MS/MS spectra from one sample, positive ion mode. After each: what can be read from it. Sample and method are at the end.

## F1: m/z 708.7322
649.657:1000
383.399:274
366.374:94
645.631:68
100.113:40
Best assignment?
Ranked ion formulas (unconfirmed): C50H94N+ 0.12. Precursor loses C3H9N to 649.657. tR 747 s.

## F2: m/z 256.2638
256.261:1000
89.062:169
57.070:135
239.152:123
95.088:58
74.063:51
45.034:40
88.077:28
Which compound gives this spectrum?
The ion is C16H34NO+. This scan alone may not settle the call. tR 748 s.

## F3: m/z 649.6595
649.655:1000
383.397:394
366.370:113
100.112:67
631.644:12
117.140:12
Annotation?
[M+H]+ of C42H84N2O2; a weak lead is N-[6-(octadecanoylamino)hexyl]octadecanamide, CCCCCCCCCCCCCCCCCC(=O)NCCCCCCNC(=O)CCCCCCCCCCCCCCCCC or something close to it. Class: Fatty Acyls. tR 747 s.
Structure candidates for C42H84N2O2 [M+H]+, most likely first: N-[6-(octadecanoylamino)hexyl]octadecanamide, CCCCCCCCCCCCCCCCCC(=O)NCCCCCCNC(=O)CCCCCCCCCCCCCCCCC, p=0.62; none of these, p=0.38
Peak assignments: 649.655 C42H85N2O2+ (precursor); 383.397 C24H51N2O+; 366.370 C24H48NO+; 100.112 C6H14N+

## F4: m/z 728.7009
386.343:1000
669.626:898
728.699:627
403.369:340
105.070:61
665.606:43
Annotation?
Ranked ion formulas (unconfirmed): C47H90N3O2+ 0.15. Precursor loses C3H9N to 669.626. By mass alone: 105.070 C8H9+. tR 744 s.

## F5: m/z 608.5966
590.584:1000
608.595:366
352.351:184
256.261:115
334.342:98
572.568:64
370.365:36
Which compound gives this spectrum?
Tentatively the lipid Cer 39:1;O2 (C39H77NO3, [M+H]+). tR 743 s.
Peak assignments: 608.595 C39H78NO3+ (precursor); 590.584 C39H76NO2+ (H2O lost); 256.261 C16H34NO+

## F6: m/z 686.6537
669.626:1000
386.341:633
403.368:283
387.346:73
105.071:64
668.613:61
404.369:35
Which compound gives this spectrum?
Ion C44H84N3O2+, likely [M+NH4]+ of C44H80N2O2; structure open. tR 744 s.
Structure candidates for C44H80N2O2 [M+NH4]+, most likely first: CCCCCCCCCCCCCCCCCC(=O)NCc1cccc(CNC(=O)CCCCCCCCCCCCCCCCC)c1, p=0.48; CCCCCCCCCCCCCCCCCC(=O)NCc1ccc(CNC(=O)CCCCCCCCCCCCCCCCC)cc1, p=0.03; none of these, p=0.49
Peak assignments: 669.626 C44H81N2O2+ (NH3 lost); 403.368 C26H47N2O+; 386.341 C26H44NO+; 105.071 C8H9+

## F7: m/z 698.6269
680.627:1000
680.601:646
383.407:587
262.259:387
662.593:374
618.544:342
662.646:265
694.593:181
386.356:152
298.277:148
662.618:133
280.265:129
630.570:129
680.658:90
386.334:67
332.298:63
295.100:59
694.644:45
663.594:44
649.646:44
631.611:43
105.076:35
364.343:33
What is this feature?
Ion formula probably C42H84NO6+. tR 746 s.

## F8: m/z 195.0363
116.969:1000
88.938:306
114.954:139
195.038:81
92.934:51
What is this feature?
Likely inorganic or metal-containing ion. tR 746 s.

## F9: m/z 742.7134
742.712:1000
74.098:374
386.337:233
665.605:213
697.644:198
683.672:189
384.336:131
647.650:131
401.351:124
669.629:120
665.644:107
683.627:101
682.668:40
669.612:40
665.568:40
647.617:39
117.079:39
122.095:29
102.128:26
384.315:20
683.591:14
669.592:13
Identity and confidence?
By mass alone: 102.128 C6H16N+, 74.098 C4H12N+. tR 742 s.

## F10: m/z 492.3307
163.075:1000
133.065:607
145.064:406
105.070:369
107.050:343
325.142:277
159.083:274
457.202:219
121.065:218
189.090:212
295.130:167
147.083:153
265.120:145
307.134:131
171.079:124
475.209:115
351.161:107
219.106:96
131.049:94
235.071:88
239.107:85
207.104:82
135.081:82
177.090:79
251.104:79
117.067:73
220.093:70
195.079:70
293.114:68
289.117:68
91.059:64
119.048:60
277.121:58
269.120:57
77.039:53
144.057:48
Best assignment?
By mass alone: 135.081 C9H11O+, 105.070 C8H9+, 77.039 C6H5+. tR 748 s.

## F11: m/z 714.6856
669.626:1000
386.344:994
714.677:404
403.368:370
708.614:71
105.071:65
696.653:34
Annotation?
Ranked ion formulas (unconfirmed): C46H88N3O2+ 0.56. If C46H88N3O2+: fragment formulas: 669.626 C44H81N2O2+, 403.368 C26H47N2O+, 386.344 C26H44NO+, 105.071 C8H9+. Precursor loses C2H7N to 669.626. tR 746 s.

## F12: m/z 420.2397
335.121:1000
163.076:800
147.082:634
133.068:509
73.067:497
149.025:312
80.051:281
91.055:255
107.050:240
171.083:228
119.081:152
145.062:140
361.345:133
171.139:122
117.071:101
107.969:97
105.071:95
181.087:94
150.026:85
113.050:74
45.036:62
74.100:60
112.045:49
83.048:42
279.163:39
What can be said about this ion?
By mass alone: 91.055 C7H7+, 80.051 C5H6N+. tR 748 s.

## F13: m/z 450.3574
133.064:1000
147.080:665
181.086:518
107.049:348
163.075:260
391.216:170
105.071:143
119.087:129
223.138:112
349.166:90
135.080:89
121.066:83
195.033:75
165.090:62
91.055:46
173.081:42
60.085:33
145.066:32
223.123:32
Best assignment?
Ion formula probably C27H48NO4+. tR 749 s.
Peak assignments: 181.086 C10H13O3+; 173.081 C8H13O4+; 165.090 C10H13O2+; 163.075 C10H11O2+; 147.080 C10H11O+; 135.080 C9H11O+; 133.064 C9H9O+; 121.066 C8H9O+; 107.049 C7H7O+; 105.071 C8H9+; 91.055 C7H7+

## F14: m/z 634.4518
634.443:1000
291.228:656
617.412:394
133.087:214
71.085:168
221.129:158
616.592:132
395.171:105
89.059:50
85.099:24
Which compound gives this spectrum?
By mass alone: 89.059 C4H9O2+, 71.085 C5H11+. tR 744 s.

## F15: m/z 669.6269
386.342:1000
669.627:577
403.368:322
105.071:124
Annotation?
[M+H]+ of C44H80N2O2; a weak lead is CCCCCCCCCCCCCCCCCC(=O)NCc1cccc(CNC(=O)CCCCCCCCCCCCCCCCC)c1 or something close to it. tR 744 s.
Structure candidates for C44H80N2O2 [M+H]+, most likely first: CCCCCCCCCCCCCCCCCC(=O)NCc1cccc(CNC(=O)CCCCCCCCCCCCCCCCC)c1, p=0.60; none of these, p=0.40
Peak assignments: 669.627 C44H81N2O2+ (precursor); 403.368 C26H47N2O+; 386.342 C26H44NO+; 105.071 C8H9+

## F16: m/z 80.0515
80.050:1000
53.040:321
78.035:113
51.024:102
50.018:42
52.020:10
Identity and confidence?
The ion is C5H6N+. tR 746 s.

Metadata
Source given for the study: unidentified soil organisms
Instrument: TripleTOF 5600
Method: positive mode, TripleTOF 5600
Material: soil
Data set: Nitrogen deposition soil samples
